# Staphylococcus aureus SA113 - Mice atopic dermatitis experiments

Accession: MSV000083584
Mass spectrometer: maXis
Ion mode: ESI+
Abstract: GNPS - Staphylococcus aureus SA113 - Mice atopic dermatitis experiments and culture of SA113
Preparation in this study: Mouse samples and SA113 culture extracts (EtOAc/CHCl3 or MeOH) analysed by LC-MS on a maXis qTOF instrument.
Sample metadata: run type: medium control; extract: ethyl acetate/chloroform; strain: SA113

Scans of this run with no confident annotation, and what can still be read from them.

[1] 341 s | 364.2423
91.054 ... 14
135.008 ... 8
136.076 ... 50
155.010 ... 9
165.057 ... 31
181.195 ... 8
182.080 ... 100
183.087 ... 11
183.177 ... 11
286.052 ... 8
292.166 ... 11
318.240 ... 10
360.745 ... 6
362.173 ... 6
Likely N-Dodecanoyl-Tyrosine, CCCCCCCCCCCC(=O)NC(Cc1ccc(O)cc1)C(=O)O or a close isomer (C21H33NO4, [M+H]+). Class: Carboxylic acids and derivatives. (p = 0.77).
Possible structures for C21H33NO4 [M+H]+ (probability): N-Dodecanoyl-Tyrosine, CCCCCCCCCCCC(=O)NC(Cc1ccc(O)cc1)C(=O)O, p=16%; none of these, p=84%
Fragment ions: 91.054 C7H7+; 136.076 C8H10NO+; 165.057 C9H9O3+; 181.195 C13H25+; 182.080 C9H12NO3+

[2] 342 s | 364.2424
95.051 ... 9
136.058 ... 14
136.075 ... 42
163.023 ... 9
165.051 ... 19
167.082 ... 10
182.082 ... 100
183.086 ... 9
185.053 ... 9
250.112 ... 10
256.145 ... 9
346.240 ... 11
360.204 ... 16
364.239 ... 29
Tentatively N-Dodecanoyl-Tyrosine, CCCCCCCCCCCC(=O)NC(Cc1ccc(O)cc1)C(=O)O or a related isomer (C21H33NO4, [M+H]+). This scan alone may not settle the call. (p = 0.56).
Possible structures for C21H33NO4 [M+H]+ (probability): N-Dodecanoyl-Tyrosine, CCCCCCCCCCCC(=O)NC(Cc1ccc(O)cc1)C(=O)O, p=32%; none of these, p=68%
Fragment ions: 136.075 C8H10NO+; 182.082 C9H12NO3+; 346.240 C21H32NO3+ loss of H2O

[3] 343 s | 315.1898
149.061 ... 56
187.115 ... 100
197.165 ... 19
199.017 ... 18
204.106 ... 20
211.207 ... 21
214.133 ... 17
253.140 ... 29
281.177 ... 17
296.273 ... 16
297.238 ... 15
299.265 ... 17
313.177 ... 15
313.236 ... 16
Best ion formula, uncertain: C20H27O3+. This scan alone may not settle the call. Some main peaks are unassigned, so the spectrum may be mixed.

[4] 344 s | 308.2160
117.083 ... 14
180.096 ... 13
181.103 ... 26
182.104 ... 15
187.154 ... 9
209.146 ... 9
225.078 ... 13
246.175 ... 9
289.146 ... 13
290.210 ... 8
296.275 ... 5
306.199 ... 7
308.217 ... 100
Composition C16H31NNaO3+; not identified further. This ion alone may not settle the call.

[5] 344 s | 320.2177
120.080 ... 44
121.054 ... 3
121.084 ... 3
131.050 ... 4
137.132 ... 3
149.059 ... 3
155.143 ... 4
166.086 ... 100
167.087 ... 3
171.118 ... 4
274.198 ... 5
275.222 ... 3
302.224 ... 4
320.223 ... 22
Likely Phe-C10:0, CCCCCCCCCC(=O)NC(Cc1ccccc1)C(=O)O (C19H29NO3, [M+H]+). Class: Carboxylic acids and derivatives. (p = 0.75).
Possible structures for C19H29NO3 [M+H]+ (probability): Phe-C10:0, CCCCCCCCCC(=O)NC(Cc1ccccc1)C(=O)O, p=75%; none of these, p=25%
Fragment ions: 120.080 C8H10N+ phenylalanine immonium; 155.143 C10H19O+ (piece *C(=O)CCCCCCCCC); 166.086 C9H12NO2+ (piece *NC(Cc1ccccc1)C(=O)O); 171.118 C13H15+; 320.223 C19H30NO3+ (precursor)

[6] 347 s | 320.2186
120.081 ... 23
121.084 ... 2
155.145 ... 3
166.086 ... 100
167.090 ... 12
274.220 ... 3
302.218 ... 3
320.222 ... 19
Likely Phe-C10:0, CCCCCCCCCC(=O)NC(Cc1ccccc1)C(=O)O (C19H29NO3, [M+H]+). Class: Carboxylic acids and derivatives. (p = 0.77).
Possible structures for C19H29NO3 [M+H]+ (probability): Phe-C10:0, CCCCCCCCCC(=O)NC(Cc1ccccc1)C(=O)O, p=77%; none of these, p=23%
Fragment ions: 120.081 C8H10N+ phenylalanine immonium; 166.086 C9H12NO2+ (piece *NC(Cc1ccccc1)C(=O)O); 320.222 C19H30NO3+ (precursor)

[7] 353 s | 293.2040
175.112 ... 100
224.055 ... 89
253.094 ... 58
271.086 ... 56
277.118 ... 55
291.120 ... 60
Best ion formula, uncertain: C16H30NaO3+. This ion alone may not settle the call.

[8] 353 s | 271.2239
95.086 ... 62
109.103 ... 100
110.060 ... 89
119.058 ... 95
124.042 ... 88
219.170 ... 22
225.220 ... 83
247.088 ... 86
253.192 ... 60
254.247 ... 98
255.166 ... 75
Best ion formula, uncertain: C16H31O3+. This scan alone may not settle the call.

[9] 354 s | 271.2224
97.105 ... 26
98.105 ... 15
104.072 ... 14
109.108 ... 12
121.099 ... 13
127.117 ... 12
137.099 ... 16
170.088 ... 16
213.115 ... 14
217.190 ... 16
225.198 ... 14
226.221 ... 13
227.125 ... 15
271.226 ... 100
Best ion formula, uncertain: C16H31O3+. This scan alone may not settle the call. Some main peaks are unassigned, so the spectrum may be mixed.

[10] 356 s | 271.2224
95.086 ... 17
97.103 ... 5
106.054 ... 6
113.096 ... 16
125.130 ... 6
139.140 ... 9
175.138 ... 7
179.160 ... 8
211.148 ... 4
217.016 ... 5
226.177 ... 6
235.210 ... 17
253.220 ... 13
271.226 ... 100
Best ion formula, uncertain: C16H31O3+. This scan alone may not settle the call.

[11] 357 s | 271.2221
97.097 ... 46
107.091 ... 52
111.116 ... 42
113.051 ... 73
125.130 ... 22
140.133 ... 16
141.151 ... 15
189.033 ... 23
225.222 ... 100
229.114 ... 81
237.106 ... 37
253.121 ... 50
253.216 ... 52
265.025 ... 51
Precursor loses H2O to 253.216. By mass alone: 111.116 C8H15+.

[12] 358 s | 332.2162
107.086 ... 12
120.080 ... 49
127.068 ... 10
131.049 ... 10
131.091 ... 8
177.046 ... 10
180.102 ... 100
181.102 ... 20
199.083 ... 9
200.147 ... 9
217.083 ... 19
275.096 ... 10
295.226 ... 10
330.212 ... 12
Best ion formula, uncertain: C20H30NO3+. This scan alone may not settle the call. (p = 0.75).
Fragment ions: 107.086 C8H11+; 120.080 C8H10N+; 131.049 C9H7O+; 180.102 C10H14NO2+; 181.102 C14H13+

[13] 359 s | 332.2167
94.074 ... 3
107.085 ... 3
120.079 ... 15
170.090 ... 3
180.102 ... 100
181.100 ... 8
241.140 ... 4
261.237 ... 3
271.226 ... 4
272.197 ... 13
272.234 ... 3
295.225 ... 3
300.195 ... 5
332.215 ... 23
Best ion formula, uncertain: C20H30NO3+. (p = 0.77).
Fragment ions: 180.102 C10H14NO2+; 181.100 C14H13+; 300.195 C19H26NO2+ loss of CH4O

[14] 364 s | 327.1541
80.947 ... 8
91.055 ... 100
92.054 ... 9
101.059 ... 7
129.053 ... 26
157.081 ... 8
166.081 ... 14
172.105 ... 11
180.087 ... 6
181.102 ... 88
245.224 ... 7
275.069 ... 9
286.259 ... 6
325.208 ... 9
Composition C20H23O4+; not identified further. This scan alone may not settle the call. (p = 0.92).
Possible structures for C20H22O4 [M+H]+ (probability): dibenzyl hexanedioate, O=C(CCCCC(=O)OCc1ccccc1)OCc1ccccc1, p=30%; OC1C(OCc2ccccc2)C=COC1COCc1ccccc1, p=8%; none of these, p=62%
Fragment ions: 91.055 C7H7+; 101.059 C5H9O2+; 129.053 C6H9O3+; 181.102 C14H13+

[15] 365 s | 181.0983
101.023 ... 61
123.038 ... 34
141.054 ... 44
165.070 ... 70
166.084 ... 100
Composition C14H13+; not identified further. This scan alone may not settle the call.

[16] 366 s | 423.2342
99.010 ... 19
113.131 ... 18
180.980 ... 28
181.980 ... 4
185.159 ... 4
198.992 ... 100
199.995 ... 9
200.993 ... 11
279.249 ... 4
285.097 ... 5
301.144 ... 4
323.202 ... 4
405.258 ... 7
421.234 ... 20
Tentatively Docusate, CCCCC(CC)COC(=O)CC(C(=O)OCC(CC)CCCC)S(=O)(=O)O (C20H38O7S, [M+H]+). Class: Fatty Acyls. This scan alone may not settle the call. (p = 0.54).
Possible structures for C20H38O7S [M+H]+ (probability): Docusate, CCCCC(CC)COC(=O)CC(C(=O)OCC(CC)CCCC)S(=O)(=O)O, p=54%; CC(COC(=O)CC(C(=O)OCC(C)CC(C)(C)C)S(=O)(=O)O)CC(C)(C)C, p=3%; CC(C)CCCC(C)OC(=O)CC(C(=O)OC(C)CCCC(C)C)S(=O)(=O)O, p=3%; 1,4-dioctoxy-1,4-dioxobutane-2-sulfonic acid, CCCCCCCCOC(=O)CC(C(=O)OCCCCCCCC)S(=O)(=O)O, p=3%; 1,4-di(octan-3-yloxy)-1,4-dioxobutane-2-sulfonic acid, CCCCCC(CC)OC(=O)CC(C(=O)OC(CC)CCCCC)S(=O)(=O)O, p=3%; none of these, p=34%
Fragment ions: 180.980 C4H5O6S+; 198.992 C4H7O7S+; 323.202 C19H31O2S+

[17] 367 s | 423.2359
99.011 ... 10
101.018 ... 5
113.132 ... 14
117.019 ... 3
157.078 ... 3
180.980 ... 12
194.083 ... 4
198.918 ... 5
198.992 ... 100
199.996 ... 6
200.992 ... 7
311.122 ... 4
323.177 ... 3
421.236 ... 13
Tentatively Docusate, CCCCC(CC)COC(=O)CC(C(=O)OCC(CC)CCCC)S(=O)(=O)O (C20H38O7S, [M+H]+). Class: Fatty Acyls. (p = 0.58).
Possible structures for C20H38O7S [M+H]+ (probability): Docusate, CCCCC(CC)COC(=O)CC(C(=O)OCC(CC)CCCC)S(=O)(=O)O, p=58%; none of these, p=42%
Fragment ions: 113.132 C8H17+; 180.980 C4H5O6S+; 198.992 C4H7O7S+

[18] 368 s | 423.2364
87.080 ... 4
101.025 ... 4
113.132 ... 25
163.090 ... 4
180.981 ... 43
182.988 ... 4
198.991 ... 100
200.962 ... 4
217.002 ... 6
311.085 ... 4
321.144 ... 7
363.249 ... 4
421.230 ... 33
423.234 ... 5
Tentatively Docusate, CCCCC(CC)COC(=O)CC(C(=O)OCC(CC)CCCC)S(=O)(=O)O (C20H38O7S, [M+H]+). Class: Fatty Acyls. This scan alone may not settle the call. (p = 0.58).
Possible structures for C20H38O7S [M+H]+ (probability): Docusate, CCCCC(CC)COC(=O)CC(C(=O)OCC(CC)CCCC)S(=O)(=O)O, p=58%; CC(COC(=O)CC(C(=O)OCC(C)CC(C)(C)C)S(=O)(=O)O)CC(C)(C)C, p=3%; CC(C)CCCC(C)OC(=O)CC(C(=O)OC(C)CCCC(C)C)S(=O)(=O)O, p=3%; 1,4-dioctoxy-1,4-dioxobutane-2-sulfonic acid, CCCCCCCCOC(=O)CC(C(=O)OCCCCCCCC)S(=O)(=O)O, p=3%; 1,4-di(octan-3-yloxy)-1,4-dioxobutane-2-sulfonic acid, CCCCCC(CC)OC(=O)CC(C(=O)OC(CC)CCCCC)S(=O)(=O)O, p=3%; none of these, p=30%
Fragment ions: 87.080 C5H11O+; 101.025 C4H5O3+; 113.132 C8H17+; 180.981 C4H5O6S+; 198.991 C4H7O7S+

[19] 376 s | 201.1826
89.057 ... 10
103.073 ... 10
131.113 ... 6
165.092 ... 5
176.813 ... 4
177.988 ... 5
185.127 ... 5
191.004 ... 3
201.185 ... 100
Composition C12H25O2+; not identified further. This scan alone may not settle the call.

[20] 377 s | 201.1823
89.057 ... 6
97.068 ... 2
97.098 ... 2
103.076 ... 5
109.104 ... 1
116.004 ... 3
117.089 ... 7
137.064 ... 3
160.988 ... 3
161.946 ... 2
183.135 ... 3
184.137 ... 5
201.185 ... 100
C12H25O2+; most likely C12H24O2 as [M+H]+. No structure assigned.

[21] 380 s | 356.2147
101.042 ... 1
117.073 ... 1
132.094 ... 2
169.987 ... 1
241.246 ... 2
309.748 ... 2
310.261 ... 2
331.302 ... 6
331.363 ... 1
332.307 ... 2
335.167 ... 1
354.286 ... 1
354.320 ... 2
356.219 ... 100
Composition C20H31NNaO3+; not identified further. This ion alone may not settle the call.

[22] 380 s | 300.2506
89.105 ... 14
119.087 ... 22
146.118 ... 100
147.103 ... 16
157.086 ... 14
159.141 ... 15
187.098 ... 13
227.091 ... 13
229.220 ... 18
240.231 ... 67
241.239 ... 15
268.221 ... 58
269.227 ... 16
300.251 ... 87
Best ion formula, uncertain: C17H34NO3+. (p = 0.79).
Fragment ions: 119.087 C9H11+; 146.118 C7H16NO2+; 147.103 C7H15O3+; 157.086 C8H13O3+; 240.231 C15H30NO+ loss of C2H4O2; 300.251 C17H34NO3+ (precursor)

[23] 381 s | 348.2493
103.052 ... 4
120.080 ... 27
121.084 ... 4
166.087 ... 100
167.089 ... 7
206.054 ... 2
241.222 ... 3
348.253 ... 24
Best ion formula, uncertain: C21H34NO3+. This scan alone may not settle the call. (p = 0.78).
Fragment ions: 120.080 C8H10N+; 166.087 C9H12NO2+; 348.253 C21H34NO3+ (precursor)

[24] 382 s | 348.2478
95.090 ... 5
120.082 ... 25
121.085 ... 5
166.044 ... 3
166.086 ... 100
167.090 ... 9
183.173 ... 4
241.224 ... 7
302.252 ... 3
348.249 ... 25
Best ion formula, uncertain: C21H34NO3+. This scan alone may not settle the call. (p = 0.77).
Fragment ions: 120.082 C8H10N+; 166.086 C9H12NO2+; 183.173 C12H23O+

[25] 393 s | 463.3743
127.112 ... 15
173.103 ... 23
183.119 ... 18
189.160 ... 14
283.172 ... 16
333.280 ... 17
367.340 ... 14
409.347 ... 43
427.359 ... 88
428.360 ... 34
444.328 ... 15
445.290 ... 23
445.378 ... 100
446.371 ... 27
Best ion formula, uncertain: C29H51O4+. Some main peaks are unassigned, so the spectrum may be mixed.

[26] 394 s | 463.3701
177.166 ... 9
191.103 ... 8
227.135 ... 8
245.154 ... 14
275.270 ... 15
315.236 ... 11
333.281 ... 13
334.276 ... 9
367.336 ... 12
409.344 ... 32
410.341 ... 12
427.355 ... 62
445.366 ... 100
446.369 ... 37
Precursor loses H2O to 445.366, 2 H2O to 427.355, 3 H2O to 409.344.

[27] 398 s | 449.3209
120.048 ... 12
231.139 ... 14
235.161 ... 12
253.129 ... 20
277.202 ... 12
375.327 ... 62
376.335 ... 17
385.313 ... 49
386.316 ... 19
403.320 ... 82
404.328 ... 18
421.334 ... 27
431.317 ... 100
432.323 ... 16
Best ion formula, uncertain: C27H45O5+. (p = 0.58).
Fragment ions: 231.139 C15H19O2+; 277.202 C14H29O5+; 375.327 C25H43O2+ loss of C2H2O3; 385.313 C26H41O2+ loss of CH2O2 + H2O; 403.320 C26H43O3+ loss of CH2O2; 421.334 C26H45O4+ loss of CO; 431.317 C27H43O4+ loss of H2O

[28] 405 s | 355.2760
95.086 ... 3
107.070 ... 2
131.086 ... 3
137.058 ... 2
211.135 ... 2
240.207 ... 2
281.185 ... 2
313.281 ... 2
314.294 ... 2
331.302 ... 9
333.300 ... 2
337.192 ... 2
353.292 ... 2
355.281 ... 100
Best ion formula, uncertain: C19H40NaO4+. This ion alone may not settle the call.

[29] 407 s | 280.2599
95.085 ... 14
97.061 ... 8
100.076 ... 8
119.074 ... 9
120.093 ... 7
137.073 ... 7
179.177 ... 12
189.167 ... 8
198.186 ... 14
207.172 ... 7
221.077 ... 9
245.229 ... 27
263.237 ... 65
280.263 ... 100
Best ion formula, uncertain: C18H34NO+. (p = 0.68).
Fragment ions: 95.085 C7H11+; 100.076 C5H10NO+; 198.186 C12H24NO+ loss of C6H10; 245.229 C18H29+ loss of H2O + NH3; 263.237 C18H31O+ loss of NH3; 280.263 C18H34NO+ (precursor)
